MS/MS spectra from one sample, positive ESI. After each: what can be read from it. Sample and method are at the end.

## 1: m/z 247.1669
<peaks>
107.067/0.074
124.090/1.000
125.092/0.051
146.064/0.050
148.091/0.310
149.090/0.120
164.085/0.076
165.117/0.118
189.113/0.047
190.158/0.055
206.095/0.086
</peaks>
Best ion formula, uncertain: C12H19N6+. This spectrum alone may not be enough to confirm it. Some main peaks are unassigned, so the spectrum may be mixed. Retention time: 9.1 min.

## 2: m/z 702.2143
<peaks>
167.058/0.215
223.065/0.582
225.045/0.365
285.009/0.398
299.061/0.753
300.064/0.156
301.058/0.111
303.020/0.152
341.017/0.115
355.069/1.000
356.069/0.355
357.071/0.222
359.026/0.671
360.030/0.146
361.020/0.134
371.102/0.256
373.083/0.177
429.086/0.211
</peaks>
Reads as siloxane background ion. Retention time: 8.7 min.

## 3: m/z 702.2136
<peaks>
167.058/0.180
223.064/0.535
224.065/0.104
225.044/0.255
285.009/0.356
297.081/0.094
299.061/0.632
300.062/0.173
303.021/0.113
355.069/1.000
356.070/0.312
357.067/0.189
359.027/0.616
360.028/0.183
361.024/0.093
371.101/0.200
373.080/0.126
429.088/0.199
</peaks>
Reads as siloxane background ion. Retention time: 8.6 min.

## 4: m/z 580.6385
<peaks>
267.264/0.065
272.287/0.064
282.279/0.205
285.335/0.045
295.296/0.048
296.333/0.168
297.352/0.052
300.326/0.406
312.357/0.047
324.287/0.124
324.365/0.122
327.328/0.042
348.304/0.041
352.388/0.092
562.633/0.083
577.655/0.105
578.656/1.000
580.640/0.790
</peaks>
Best ion formula, uncertain: C39H82NO+. A better scan would help confirm this. Retention time: 9.2 min.

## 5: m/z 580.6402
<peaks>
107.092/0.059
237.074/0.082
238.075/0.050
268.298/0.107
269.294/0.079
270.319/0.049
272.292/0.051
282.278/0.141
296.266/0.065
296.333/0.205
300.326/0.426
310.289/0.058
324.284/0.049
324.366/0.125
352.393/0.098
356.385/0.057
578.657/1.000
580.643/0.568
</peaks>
Best ion formula, uncertain: C39H82NO+. A better scan would help confirm this. Retention time: 9.1 min.

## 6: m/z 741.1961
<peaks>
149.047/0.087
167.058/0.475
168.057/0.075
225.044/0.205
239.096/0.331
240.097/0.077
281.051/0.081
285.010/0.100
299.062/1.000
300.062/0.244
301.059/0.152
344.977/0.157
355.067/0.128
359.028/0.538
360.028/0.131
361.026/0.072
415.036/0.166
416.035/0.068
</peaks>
Reads as siloxane background ion. Retention time: 9.0 min.

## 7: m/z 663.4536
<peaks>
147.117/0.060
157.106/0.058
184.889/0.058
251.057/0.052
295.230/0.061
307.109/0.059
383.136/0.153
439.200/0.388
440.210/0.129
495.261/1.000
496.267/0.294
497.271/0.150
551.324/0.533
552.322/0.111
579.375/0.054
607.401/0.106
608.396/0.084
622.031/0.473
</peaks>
Composition C42H64O4P+; not identified further. Retention time: 8.3 min.

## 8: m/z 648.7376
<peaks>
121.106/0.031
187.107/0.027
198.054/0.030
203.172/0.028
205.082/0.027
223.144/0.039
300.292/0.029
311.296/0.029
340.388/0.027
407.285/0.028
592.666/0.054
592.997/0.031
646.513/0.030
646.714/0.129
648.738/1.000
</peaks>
Best ion formula, uncertain: C45H94N+. A better scan would help confirm this. Retention time: 8.7 min.

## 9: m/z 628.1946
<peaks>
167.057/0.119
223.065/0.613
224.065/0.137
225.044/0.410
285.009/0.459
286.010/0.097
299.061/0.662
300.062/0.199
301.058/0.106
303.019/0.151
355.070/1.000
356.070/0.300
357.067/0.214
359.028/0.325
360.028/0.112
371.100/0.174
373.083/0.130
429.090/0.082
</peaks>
Reads as siloxane background ion. Retention time: 8.2 min.

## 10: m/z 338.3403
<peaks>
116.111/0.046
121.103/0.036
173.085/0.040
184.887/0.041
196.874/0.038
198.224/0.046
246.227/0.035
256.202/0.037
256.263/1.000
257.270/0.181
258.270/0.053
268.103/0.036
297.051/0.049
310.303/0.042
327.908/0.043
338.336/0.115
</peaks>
[M+H]+ of C22H43NO; a weak lead is N-cyclohexylhexadecanamide, CCCCCCCCCCCCCCCC(=O)NC1CCCCC1 or something close to it. A better scan would help confirm this. Retention time: 8.3 min.
Structure candidates for C22H43NO [M+H]+, most likely first: 0.67 N-cyclohexylhexadecanamide, CCCCCCCCCCCCCCCC(=O)NC1CCCCC1 | 0.33 not listed
Assigned peaks: m/z 256.263 C16H34NO+ (loss of C6H10)

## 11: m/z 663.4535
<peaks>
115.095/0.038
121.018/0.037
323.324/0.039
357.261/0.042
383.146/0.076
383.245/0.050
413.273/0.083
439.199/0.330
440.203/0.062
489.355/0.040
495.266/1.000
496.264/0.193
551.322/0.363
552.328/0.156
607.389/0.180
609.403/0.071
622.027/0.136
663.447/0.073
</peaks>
Composition C42H64O4P+; not identified further. A better scan would help confirm this. Retention time: 8.4 min.

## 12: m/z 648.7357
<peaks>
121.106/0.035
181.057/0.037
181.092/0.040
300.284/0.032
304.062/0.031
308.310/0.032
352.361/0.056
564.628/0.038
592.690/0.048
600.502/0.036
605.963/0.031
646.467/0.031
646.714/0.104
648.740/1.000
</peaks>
Best ion formula, uncertain: C45H94N+. A better scan would help confirm this. Retention time: 8.7 min.

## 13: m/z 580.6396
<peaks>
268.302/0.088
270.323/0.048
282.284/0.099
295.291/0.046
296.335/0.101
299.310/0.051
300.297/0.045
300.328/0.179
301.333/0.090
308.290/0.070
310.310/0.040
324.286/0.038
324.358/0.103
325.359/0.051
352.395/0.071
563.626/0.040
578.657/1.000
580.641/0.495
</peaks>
Best ion formula, uncertain: C39H82NO+. A better scan would help confirm this. Some main peaks are unassigned, so the spectrum may be mixed. Retention time: 9.0 min.

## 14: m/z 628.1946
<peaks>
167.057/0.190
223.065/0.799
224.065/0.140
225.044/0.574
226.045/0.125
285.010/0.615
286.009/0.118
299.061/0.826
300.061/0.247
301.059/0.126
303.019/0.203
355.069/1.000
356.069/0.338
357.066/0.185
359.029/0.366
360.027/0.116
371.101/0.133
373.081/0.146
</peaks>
Reads as siloxane background ion. Retention time: 8.2 min.

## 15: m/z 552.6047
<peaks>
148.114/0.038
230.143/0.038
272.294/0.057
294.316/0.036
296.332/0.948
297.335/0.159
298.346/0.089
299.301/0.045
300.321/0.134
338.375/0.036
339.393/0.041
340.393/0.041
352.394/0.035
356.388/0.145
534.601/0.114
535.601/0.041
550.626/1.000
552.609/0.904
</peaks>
Best ion formula, uncertain: C37H78NO+. Retention time: 9.3 min.

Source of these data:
MS platform: maXis
Run type: blank
Dataset: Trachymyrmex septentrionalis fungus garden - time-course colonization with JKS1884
